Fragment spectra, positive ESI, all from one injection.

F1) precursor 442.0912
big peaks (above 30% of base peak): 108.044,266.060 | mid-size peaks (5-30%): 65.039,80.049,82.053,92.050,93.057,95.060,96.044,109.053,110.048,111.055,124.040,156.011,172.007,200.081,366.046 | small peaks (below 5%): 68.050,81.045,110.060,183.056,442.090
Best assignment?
Small ions: 124.040 C6H6NO2+, 111.055 C5H7N2O+, 108.044 C6H6NO+, 96.044 C5H6NO+, 95.060 C5H7N2+, 92.050 C6H6N+, 80.049 C5H6N+, 65.039 C5H5+. Eluted at 674 s.

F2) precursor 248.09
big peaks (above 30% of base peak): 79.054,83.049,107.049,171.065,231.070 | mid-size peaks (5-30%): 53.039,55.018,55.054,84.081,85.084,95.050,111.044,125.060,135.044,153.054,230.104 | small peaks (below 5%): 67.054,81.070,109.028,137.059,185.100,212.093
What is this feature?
Small ions: 125.060 C7H9O2+, 111.044 C6H7O2+, 107.049 C7H7O+, 95.050 C6H7O+, 84.081 C5H10N+, 83.049 C5H7O+, 79.054 C6H7+, 55.054 C4H7+, 55.018 C3H3O+, 53.039 C4H5+. Eluted at 674 s.

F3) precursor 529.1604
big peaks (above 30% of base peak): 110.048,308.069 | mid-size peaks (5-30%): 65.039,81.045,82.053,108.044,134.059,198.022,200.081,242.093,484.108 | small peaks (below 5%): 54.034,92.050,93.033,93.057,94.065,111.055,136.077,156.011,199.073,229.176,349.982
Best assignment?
Small ions: 108.044 C6H6NO+, 81.045 C4H5N2+, 65.039 C5H5+. Eluted at 674 s.

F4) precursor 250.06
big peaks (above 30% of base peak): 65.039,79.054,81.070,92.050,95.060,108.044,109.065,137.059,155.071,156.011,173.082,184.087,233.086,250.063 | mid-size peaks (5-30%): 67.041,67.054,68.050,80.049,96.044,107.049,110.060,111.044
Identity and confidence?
Small ions: 173.082 C9H9N4+, 111.044 C6H7O2+, 110.060 C6H8NO+, 108.044 C6H6NO+, 107.049 C7H7O+, 96.044 C5H6NO+, 95.060 C5H7N2+, 92.050 C6H6N+, 80.049 C5H6N+, 79.054 C6H7+, 68.050 C4H6N+, 67.054 C5H7+, 65.039 C5H5+. Eluted at 675 s.

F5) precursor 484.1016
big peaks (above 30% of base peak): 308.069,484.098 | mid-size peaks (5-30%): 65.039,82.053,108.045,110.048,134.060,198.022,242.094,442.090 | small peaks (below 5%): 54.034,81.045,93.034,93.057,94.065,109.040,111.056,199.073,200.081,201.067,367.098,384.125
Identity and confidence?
Small ions: 134.060 C8H8NO+, 108.045 C6H6NO+, 65.039 C5H5+. Eluted at 677 s.

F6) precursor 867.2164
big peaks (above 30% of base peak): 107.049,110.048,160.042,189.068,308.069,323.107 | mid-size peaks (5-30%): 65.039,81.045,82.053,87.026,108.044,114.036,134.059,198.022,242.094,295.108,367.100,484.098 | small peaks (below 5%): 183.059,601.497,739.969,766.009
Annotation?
Small ions: 108.044 C6H6NO+, 81.045 C4H5N2+, 65.039 C5H5+. Eluted at 677 s.

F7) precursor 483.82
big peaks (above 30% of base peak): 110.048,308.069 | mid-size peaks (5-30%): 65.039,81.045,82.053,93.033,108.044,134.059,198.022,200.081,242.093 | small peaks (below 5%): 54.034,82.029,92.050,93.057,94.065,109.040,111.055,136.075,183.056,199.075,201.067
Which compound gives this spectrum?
Small ions: 108.044 C6H6NO+, 93.033 C6H5O+, 81.045 C4H5N2+, 65.039 C5H5+. Eluted at 678 s.

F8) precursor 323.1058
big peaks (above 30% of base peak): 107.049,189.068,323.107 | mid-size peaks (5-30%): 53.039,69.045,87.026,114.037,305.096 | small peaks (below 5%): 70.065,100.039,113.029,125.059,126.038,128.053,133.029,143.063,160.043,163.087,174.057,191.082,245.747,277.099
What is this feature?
Small ions: 107.049 C7H7O+, 69.045 C3H5N2+, 53.039 C4H5+. Eluted at 680 s.

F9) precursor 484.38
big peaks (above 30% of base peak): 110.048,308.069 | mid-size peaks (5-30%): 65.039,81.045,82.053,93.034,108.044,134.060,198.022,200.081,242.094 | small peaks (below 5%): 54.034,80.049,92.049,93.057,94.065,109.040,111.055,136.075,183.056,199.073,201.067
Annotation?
Small ions: 134.060 C8H8NO+, 108.044 C6H6NO+, 93.034 C6H5O+, 81.045 C4H5N2+, 65.039 C5H5+. Eluted at 682 s.

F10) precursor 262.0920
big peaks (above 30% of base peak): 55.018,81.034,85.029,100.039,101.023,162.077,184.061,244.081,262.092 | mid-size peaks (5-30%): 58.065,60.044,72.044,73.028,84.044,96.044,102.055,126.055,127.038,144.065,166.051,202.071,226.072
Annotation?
Small ions: 144.065 C6H10NO3+, 126.055 C6H8NO2+, 102.055 C4H8NO2+, 101.023 C4H5O3+, 100.039 C4H6NO2+, 96.044 C5H6NO+, 85.029 C4H5O2+, 84.044 C4H6NO+, 81.034 C5H5O+, 73.028 C3H5O2+, 72.044 C3H6NO+, 60.044 C2H6NO+, 58.065 C3H8N+, 55.018 C3H3O+. Eluted at 696 s.

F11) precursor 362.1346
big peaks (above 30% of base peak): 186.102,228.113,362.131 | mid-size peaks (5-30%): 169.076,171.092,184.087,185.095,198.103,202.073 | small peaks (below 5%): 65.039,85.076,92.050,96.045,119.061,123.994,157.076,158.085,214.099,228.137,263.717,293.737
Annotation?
Small ions: 169.076 C11H9N2+. Eluted at 706 s.

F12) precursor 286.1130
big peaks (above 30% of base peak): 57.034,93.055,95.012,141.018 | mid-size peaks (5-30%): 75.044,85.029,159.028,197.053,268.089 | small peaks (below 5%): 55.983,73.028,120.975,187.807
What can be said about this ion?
Small ions: 93.055 C3H9O3+, 85.029 C4H5O2+, 75.044 C3H7O2+, 57.034 C3H5O+. Eluted at 712 s.

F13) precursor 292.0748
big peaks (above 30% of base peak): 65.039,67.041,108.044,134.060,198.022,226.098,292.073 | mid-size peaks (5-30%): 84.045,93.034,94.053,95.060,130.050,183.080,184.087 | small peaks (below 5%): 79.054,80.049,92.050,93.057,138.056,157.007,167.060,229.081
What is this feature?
Small ions: 108.044 C6H6NO+, 95.060 C5H7N2+, 93.034 C6H5O+, 92.050 C6H6N+, 84.045 C4H6NO+, 65.039 C5H5+. Eluted at 725 s.

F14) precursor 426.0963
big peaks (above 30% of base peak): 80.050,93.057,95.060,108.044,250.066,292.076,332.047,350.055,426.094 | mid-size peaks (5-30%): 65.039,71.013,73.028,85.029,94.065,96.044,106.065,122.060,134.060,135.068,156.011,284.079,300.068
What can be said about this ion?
Small ions: 122.060 C7H8NO+, 108.044 C6H6NO+, 106.065 C7H8N+, 96.044 C5H6NO+, 95.060 C5H7N2+, 94.065 C6H8N+, 85.029 C4H5O2+, 80.050 C5H6N+, 73.028 C3H5O2+, 71.013 C3H3O2+, 65.039 C5H5+. Eluted at 728 s.

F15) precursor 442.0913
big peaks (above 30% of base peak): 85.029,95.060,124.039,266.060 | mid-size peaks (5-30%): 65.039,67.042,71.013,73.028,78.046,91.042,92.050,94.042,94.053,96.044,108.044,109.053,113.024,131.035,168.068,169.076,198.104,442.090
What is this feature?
Small ions: 169.076 C11H9N2+, 124.039 C6H6NO2+, 113.024 C5H5O3+, 108.044 C6H6NO+, 96.044 C5H6NO+, 95.060 C5H7N2+, 92.050 C6H6N+, 85.029 C4H5O2+, 73.028 C3H5O2+, 71.013 C3H3O2+, 65.039 C5H5+. Eluted at 734 s.

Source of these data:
Organism or sample type: Homo sapiens
Acquired on: Q Exactive
Preparation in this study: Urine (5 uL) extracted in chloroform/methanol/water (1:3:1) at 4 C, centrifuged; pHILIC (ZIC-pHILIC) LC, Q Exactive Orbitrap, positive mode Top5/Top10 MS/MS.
Run details: extract: chloroform/methanol/water (1:3:1); clinical group: resistant hypertension patients; method: pHILIC, Q Exactive, positive mode MS/MS; material: urine; smoking: NonSmoker
Data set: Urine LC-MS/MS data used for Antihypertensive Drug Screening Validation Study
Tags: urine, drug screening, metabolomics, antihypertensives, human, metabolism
